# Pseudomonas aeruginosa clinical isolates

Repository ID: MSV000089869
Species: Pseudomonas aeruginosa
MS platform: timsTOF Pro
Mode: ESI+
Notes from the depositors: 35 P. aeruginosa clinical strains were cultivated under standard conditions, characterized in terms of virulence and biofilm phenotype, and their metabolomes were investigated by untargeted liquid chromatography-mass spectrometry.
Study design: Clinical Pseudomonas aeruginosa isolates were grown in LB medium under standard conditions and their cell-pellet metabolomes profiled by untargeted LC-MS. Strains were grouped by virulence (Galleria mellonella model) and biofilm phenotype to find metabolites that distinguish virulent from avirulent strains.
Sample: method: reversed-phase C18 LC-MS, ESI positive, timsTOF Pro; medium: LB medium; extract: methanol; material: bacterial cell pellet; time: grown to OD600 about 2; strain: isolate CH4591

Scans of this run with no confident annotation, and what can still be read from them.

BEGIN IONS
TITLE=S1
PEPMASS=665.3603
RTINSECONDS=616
56.0495 70 C3H6N+
70.0646 976 C4H8N+
71.0681 100
72.0800 151 C4H10N+
84.0435 81
86.0968 145 C5H12N+
98.0618 108
116.0705 235 C5H10NO2+
136.0365 66
153.1004 70 C6H14N2NaO+
155.0832 67
162.0899 112 C8H13NNaO+
167.0813 70 C8H11N2O2+
169.1303 100
184.1069 105
213.1584 82 C9H22N2NaO2+
229.1570 73 C14H22NaO+
230.1175 155 C14H16NO2+
287.1415 66 C19H20NaO+
296.1379 75 C15H19N3NaO2+
296.2014 80 C20H26NO+
665.3626 999 C33H50N6NaO7+ precursor
END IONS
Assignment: Best ion formula, uncertain: C33H50N6NaO7+. This ion alone may not settle the call.

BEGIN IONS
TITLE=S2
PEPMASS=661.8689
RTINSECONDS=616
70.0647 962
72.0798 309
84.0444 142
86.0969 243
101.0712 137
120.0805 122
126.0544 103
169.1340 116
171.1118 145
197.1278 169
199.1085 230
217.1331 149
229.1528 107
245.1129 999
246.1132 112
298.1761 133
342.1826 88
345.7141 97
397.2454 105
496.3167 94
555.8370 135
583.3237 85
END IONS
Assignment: By mass alone: 169.1340 C9H17N2O+, 120.0805 C8H10N+, 101.0712 C4H9N2O+, 86.0969 C5H12N+, 84.0444 C4H6NO+, 70.0647 C4H8N+. Often a marker: 86.0969 (leucine or isoleucine immonium), 70.0647 (proline immonium); isomers are possible. Formula: undetermined. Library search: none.

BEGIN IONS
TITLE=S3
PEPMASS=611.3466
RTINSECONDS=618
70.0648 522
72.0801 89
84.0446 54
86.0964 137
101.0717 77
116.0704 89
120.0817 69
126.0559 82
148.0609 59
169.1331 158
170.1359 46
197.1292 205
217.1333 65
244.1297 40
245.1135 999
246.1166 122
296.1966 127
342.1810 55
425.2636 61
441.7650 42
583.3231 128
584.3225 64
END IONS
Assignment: By mass alone: 148.0609 C5H10NO4+, 126.0559 C6H8NO2+, 116.0704 C5H10NO2+, 101.0717 C4H9N2O+, 86.0964 C5H12N+, 84.0446 C4H6NO+, 70.0648 C4H8N+. Often a marker: 70.0648 (proline immonium); isomers are possible. Formula: undetermined. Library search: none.

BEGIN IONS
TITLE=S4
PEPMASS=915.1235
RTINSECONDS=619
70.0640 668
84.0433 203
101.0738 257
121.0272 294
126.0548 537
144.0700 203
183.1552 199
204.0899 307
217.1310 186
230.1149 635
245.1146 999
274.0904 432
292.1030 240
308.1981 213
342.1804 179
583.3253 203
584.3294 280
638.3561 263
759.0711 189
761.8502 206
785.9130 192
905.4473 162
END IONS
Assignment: Formula: undetermined. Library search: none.

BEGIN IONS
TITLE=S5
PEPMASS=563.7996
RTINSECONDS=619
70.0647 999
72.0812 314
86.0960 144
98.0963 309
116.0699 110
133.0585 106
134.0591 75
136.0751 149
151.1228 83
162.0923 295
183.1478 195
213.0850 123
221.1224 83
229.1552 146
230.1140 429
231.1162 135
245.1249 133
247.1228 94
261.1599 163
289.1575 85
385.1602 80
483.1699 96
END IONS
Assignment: By mass alone: 151.1228 C9H15N2+, 98.0963 C6H12N+, 86.0960 C5H12N+, 72.0812 C4H10N+, 70.0647 C4H8N+. Often a marker: 70.0647 (proline immonium); isomers are possible. Formula: undetermined. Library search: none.

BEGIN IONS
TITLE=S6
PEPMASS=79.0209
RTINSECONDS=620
46.9937 21
48.9738 24
61.0103 98 C2H5S+
62.0182 117
62.9895 30
63.9974 999
79.0208 500 C2H7OS+ precursor
END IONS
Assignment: [M+H]+ of C2H6OS, probably Dimethyl sulfoxide, C[S+](C)[O-].
Structure candidates for C2H6OS [M+H]+, most likely first: Dimethyl sulfoxide, C[S+](C)[O-] (0.78); none of these (0.22)

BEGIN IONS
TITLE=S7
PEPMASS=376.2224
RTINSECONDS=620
60.0434 74
69.0350 67
69.0715 84
70.0642 255
72.0807 95 C4H10N+
79.0526 184
84.0438 86 C4H6NO+
91.0540 446 C7H7+
105.0692 142 C8H9+
106.0660 247 C7H8N+
118.0651 180 C8H8N+
130.0653 415 C9H8N+
132.0456 112 C8H6NO+
174.1277 999 C12H16N+
217.1334 83 C13H17N2O+
231.1489 450 C14H19N2O+
245.1291 66 C14H17N2O2+
245.1477 77
259.1470 166
263.1389 586 C14H19N2O3+
277.1535 76
376.2247 129 C20H30N3O4+ precursor
END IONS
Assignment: Best ion formula, uncertain: C20H30N3O4+.

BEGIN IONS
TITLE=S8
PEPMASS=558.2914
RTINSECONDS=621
70.0654 999 C4H8N+
72.0802 311 C4H10N+
84.0824 77
86.0960 273 C5H12N+
102.0529 69
116.0699 92
120.0810 186 C8H10N+
136.0754 65 C8H10NO+
143.1524 77
148.0768 85 C9H10NO+
155.0828 128 C7H11N2O2+
156.0797 71
171.1469 111
183.0765 464 C8H11N2O3+
183.1490 98 C10H19N2O+
229.1553 680 C11H21N2O3+
230.1564 62
231.0974 64 C9H15N2O5+
261.1807 68 C12H25N2O4+
337.2260 68
342.1752 72
440.2007 61
END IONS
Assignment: C28H40N5O7+; most likely C28H39N5O7 as [M+H]+. No structure assigned. This scan alone may not settle the call.

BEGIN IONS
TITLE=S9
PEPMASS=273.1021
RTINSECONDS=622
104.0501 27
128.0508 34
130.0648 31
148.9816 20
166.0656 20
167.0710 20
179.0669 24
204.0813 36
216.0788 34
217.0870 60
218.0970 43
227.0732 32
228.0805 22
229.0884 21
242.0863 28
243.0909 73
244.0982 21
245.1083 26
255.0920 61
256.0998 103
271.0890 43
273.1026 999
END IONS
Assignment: C18H13N2O+; most likely C18H12N2O as [M+H]+. No structure assigned.

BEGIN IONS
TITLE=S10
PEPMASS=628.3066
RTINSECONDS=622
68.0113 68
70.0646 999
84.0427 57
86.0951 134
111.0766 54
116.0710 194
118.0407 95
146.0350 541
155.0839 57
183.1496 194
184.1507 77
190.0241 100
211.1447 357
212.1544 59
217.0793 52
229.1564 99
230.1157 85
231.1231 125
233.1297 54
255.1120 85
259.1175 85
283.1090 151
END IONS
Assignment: By mass alone: 116.0710 C5H10NO2+, 70.0646 C4H8N+. Often a marker: 70.0646 (proline immonium); isomers are possible. Formula: undetermined. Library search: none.

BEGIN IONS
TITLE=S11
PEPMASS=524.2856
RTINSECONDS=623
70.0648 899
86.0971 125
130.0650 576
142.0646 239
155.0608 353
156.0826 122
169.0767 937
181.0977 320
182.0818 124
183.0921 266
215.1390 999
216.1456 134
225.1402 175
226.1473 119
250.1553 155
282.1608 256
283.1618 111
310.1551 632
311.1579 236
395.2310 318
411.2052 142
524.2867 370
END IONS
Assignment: By mass alone: 130.0650 C9H8N+, 86.0971 C5H12N+, 70.0648 C4H8N+. Often a marker: 130.0650 (indole methylene), 70.0648 (proline immonium); isomers are possible. Formula: undetermined. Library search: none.

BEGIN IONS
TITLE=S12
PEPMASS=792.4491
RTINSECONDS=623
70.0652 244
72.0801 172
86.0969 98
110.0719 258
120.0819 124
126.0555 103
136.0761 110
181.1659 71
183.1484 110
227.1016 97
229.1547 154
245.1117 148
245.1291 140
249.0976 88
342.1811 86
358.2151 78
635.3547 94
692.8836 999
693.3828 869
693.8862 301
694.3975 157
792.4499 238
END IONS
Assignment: By mass alone: 136.0761 C8H10NO+, 126.0555 C6H8NO2+, 86.0969 C5H12N+, 70.0652 C4H8N+. Often a marker: 70.0652 (proline immonium); isomers are possible. Formula: undetermined. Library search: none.

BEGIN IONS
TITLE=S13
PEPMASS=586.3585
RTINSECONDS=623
58.0490 58
70.0645 999 C4H8N+
72.0801 92 C4H10N+
84.0435 84
84.0796 86
86.0961 222 C5H12N+
98.0602 90 C5H8NO+
98.0948 135
110.0705 102 C5H8N3+
116.0706 167 C5H10NO2+
126.0568 70
146.0259 74
183.1504 59 C10H19N2O+
211.1429 304 C9H17N5O+•
215.1398 64 C10H19N2O3+
229.1564 144
245.1282 109 C14H17N2O2+
263.1392 608 C14H19N2O3+
264.1435 86
293.0956 130
377.2254 59
586.3560 104 C31H48N5O6+ precursor
END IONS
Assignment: C31H48N5O6+; most likely C31H47N5O6 as [M+H]+. No structure assigned. This scan alone may not settle the call.
Structure candidates for C31H47N5O6 [M+H]+, most likely first: CC(C)CC(N)C(=O)N1CCCC1C(=O)NC(CC(C)C)C(=O)N1CCCC1C(=O)NC(Cc1ccccc1)C(=O)O (0.22); CCC(C)C(NC(=O)C1CCCN1C(=O)C(N)CC(C)C)C(=O)N1CCCC1C(=O)NC(Cc1ccccc1)C(=O)O (in silico) (0.04); none of these (0.74)

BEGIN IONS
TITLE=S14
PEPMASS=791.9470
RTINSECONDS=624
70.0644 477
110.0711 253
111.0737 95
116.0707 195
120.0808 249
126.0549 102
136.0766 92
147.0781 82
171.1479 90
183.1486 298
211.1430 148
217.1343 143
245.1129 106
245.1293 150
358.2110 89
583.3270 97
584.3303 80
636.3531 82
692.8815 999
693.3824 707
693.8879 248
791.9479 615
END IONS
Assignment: By mass alone: 136.0766 C8H10NO+, 126.0549 C6H8NO2+, 120.0808 C8H10N+, 116.0707 C5H10NO2+, 110.0711 C5H8N3+. Often a marker: 120.0808 (phenylalanine immonium), 110.0711 (histidine immonium); isomers are possible. Formula: undetermined. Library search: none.

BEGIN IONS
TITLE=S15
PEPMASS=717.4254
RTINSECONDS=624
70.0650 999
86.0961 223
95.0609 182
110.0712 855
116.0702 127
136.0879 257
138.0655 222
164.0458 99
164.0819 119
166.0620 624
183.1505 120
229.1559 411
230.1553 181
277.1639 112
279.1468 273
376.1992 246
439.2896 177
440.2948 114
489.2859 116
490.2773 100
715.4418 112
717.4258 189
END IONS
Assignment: By mass alone: 116.0702 C5H10NO2+, 110.0712 C5H8N3+, 95.0609 C5H7N2+, 86.0961 C5H12N+, 70.0650 C4H8N+. Often a marker: 110.0712 (histidine immonium), 86.0961 (leucine or isoleucine immonium), 70.0650 (proline immonium); isomers are possible. Formula: undetermined. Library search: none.

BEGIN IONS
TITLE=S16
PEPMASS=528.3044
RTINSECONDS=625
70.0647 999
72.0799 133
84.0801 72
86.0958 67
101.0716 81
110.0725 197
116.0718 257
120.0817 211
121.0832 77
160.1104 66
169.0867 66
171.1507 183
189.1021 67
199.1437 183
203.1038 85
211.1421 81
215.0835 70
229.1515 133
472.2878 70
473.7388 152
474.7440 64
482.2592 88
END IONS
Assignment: By mass alone: 169.0867 C9H13O3+, 120.0817 C8H10N+, 101.0716 C4H9N2O+, 70.0647 C4H8N+. Often a marker: 120.0817 (phenylalanine immonium), 70.0647 (proline immonium); isomers are possible. Formula: undetermined. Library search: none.

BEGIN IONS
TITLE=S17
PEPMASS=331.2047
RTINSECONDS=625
55.0541 218 C4H7+
56.0498 144 C3H6N+
58.9941 140
70.0647 176 C4H8N+
81.0700 183 C6H9+
86.9889 96
88.0209 89 C3H6NS+
97.0122 92
121.1019 85 C9H13+
132.0120 223 C4H6NO2S+
149.1310 88
191.1431 109 C13H19O+
210.1855 999 C13H24NO+
211.1882 169
225.1315 126 C13H21OS+
234.1852 95 C15H24NO+
251.1428 173 C10H23N2O3S+
268.1733 495 C15H26NOS+
285.1959 95
286.1844 300 C15H28NO2S+
314.1759 149
331.2057 223 C16H31N2O3S+ precursor
END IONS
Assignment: The ion is C16H31N2O3S+. Likely class: Carboxylic acids and derivatives. This scan alone may not settle the call.

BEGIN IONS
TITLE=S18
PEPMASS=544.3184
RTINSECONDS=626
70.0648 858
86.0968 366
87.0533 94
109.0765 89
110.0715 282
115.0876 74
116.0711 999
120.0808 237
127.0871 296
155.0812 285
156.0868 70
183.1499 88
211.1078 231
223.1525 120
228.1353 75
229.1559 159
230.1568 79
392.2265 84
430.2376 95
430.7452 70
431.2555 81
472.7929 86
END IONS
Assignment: By mass alone: 127.0871 C6H11N2O+, 120.0808 C8H10N+, 116.0711 C5H10NO2+, 110.0715 C5H8N3+, 109.0765 C6H9N2+, 86.0968 C5H12N+, 70.0648 C4H8N+. Often a marker: 120.0808 (phenylalanine immonium), 110.0715 (histidine immonium), 86.0968 (leucine or isoleucine immonium); isomers are possible. Formula: undetermined. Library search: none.

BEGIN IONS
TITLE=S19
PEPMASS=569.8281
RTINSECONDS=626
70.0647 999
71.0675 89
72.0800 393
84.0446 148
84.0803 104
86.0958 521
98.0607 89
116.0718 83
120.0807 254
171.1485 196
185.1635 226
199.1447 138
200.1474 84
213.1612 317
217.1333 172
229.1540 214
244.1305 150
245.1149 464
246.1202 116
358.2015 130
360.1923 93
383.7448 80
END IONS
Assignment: By mass alone: 120.0807 C8H10N+, 98.0607 C5H8NO+, 84.0803 C5H10N+, 84.0446 C4H6NO+, 70.0647 C4H8N+. Often a marker: 120.0807 (phenylalanine immonium), 70.0647 (proline immonium); isomers are possible. Formula: undetermined. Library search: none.

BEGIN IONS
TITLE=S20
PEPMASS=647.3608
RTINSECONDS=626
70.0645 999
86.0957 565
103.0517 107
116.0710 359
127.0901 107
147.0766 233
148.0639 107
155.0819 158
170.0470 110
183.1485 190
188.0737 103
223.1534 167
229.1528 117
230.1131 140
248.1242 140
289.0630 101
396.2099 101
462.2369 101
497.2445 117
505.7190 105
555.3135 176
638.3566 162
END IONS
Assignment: By mass alone: 155.0819 C7H11N2O2+, 147.0766 C5H11N2O3+, 116.0710 C5H10NO2+, 70.0645 C4H8N+. Often a marker: 70.0645 (proline immonium); isomers are possible. Formula: undetermined. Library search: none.

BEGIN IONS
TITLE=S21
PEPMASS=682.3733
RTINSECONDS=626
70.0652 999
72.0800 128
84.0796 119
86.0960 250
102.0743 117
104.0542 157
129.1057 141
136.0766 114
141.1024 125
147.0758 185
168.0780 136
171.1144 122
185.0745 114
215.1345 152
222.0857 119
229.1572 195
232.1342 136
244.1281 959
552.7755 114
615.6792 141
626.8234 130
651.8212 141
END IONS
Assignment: By mass alone: 141.1024 C7H13N2O+, 86.0960 C5H12N+, 70.0652 C4H8N+. Often a marker: 86.0960 (leucine or isoleucine immonium), 70.0652 (proline immonium); isomers are possible. Formula: undetermined. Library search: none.

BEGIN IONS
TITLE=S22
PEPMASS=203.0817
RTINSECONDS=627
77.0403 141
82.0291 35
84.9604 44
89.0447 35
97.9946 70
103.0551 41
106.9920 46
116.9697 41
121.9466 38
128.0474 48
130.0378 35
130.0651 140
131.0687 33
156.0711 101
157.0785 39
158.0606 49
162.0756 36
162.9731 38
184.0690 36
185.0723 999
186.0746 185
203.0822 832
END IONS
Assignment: The ion is C11H11N2O2+. This scan alone may not settle the call.
